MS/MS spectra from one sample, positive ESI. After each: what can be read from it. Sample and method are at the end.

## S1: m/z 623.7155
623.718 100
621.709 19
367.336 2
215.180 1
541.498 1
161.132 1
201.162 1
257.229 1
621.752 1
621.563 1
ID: Reads as inorganic or metal-containing ion. Estimated probability 0.80. RT = 11.5 min

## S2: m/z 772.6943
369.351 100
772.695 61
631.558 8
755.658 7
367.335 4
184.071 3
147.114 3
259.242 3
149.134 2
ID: Probably CE 26:5, C53H86O2, as [M+NH4]+. Estimated probability 0.72. RT = 11.2 min.
Assigned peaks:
  772.695: C53H90NO2+ precursor
  369.351: C27H45+
  367.335: C27H43+

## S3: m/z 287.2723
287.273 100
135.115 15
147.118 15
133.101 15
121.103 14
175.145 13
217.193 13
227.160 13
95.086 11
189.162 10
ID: Fragments with one fitting formula: 133.101 C10H13+, 95.086 C7H11+. No formula scored well. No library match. RT = 11.9 min

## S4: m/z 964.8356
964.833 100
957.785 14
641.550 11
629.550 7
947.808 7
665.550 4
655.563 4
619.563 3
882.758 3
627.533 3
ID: Tentative composition C62H110NO6+. Class: Glycerolipids. Estimated probability 0.90. RT = 10.6 min.
Assigned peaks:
  964.833: C62H110NO6+ precursor
  947.808: C62H107O6+ (NH3 lost)
  882.758: C56H100NO6+ (C6H10 lost)
  665.550: C44H73O4+
  655.563: C43H75O4+
  641.550: C42H73O4+
  629.550: C41H73O4+
  627.533: C41H71O4+
  619.563: C40H75O4+

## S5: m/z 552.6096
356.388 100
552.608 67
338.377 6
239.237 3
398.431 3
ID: Ion C37H78NO+, likely [M]+ of C37H78NO; structure open. Class: Organonitrogen compounds. Estimated probability 0.70. RT = 11.1 min.
Assigned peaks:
  552.608: C37H78NO+ precursor
  356.388: C23H50NO+
  338.377: C23H48N+

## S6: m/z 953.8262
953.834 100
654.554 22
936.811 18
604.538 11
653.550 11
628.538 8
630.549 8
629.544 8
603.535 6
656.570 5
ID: No formula scored well. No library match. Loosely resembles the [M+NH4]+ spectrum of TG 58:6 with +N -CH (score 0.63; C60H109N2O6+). RT = 10.5 min

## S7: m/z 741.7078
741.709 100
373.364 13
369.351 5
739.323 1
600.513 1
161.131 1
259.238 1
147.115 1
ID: Ranked ion formulas (unconfirmed): C45H93N2O5+ (73% of fragment height); C50H93O3+ (65% of fragment height). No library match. RT = 12.0 min

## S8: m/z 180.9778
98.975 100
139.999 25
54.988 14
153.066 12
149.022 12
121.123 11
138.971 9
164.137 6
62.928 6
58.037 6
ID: Reads as inorganic or metal-containing ion. Estimated probability 0.80. RT = 11.6 min

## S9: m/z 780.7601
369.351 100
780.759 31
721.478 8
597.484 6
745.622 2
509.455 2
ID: Probably CE 26:1, C53H94O2, as [M+NH4]+. Estimated probability 0.75. RT = 12.5 min.
Assigned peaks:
  780.759: C53H98NO2+ precursor
  369.351: C27H45+

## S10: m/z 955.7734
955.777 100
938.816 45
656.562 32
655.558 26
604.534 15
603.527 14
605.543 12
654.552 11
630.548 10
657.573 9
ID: Composition C61H104NaO6+; not identified further. Another ion of the same compound would help confirm this. RT = 10.5 min

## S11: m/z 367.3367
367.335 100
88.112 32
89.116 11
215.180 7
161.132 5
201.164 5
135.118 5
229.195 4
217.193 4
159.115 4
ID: Tentative composition C27H43+. RT = 11.5 min

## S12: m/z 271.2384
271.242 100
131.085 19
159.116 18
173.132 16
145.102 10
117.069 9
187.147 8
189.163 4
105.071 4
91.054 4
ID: Ranked ion formulas (unconfirmed): C15H31N2O2+ (54% of fragment height). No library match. RT = 10.5 min

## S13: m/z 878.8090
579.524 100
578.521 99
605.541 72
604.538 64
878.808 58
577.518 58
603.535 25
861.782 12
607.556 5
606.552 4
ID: Tentative composition C55H106NO6+. Class: Glycerolipids. The selected precursor is its M+2 isotope peak. Estimated probability 0.86. RT = 10.6 min

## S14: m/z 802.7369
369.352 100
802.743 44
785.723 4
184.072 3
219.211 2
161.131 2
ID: A weak lead: CE 28:4, C55H92O2, [M+NH4]+. Estimated probability 0.70. RT = 11.7 min.
Assigned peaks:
  802.743: C55H96NO2+ precursor
  369.352: C27H45+

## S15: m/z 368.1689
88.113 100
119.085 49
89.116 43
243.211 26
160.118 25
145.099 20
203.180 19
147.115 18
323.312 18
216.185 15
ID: Fragments with one fitting formula: 119.085 C9H11+, 88.113 C5H14N+. No formula scored well. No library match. RT = 12.0 min

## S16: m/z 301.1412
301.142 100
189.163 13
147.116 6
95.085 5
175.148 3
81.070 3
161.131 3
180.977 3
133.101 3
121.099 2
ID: Fragments with one fitting formula: 147.116 C11H15+, 133.101 C10H13+, 95.085 C7H11+, 81.070 C6H9+. No formula scored well. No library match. RT = 11.1 min

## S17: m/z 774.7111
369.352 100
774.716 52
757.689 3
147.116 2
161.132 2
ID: A weak lead: CE 26:4, C53H88O2, [M+NH4]+. Estimated probability 0.65. RT = 11.4 min.
Assigned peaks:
  774.716: C53H92NO2+ precursor
  369.352: C27H45+

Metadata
Sample origin: Homo sapiens
Treatment: oleic acid
Time: 24 h
Material: cells
Genotype: empty vector
Medium: delipidated serum DMEM
Strain: Huh7 Lok cell line
Method: QTOF positive mode
Dose: 200 uM
Data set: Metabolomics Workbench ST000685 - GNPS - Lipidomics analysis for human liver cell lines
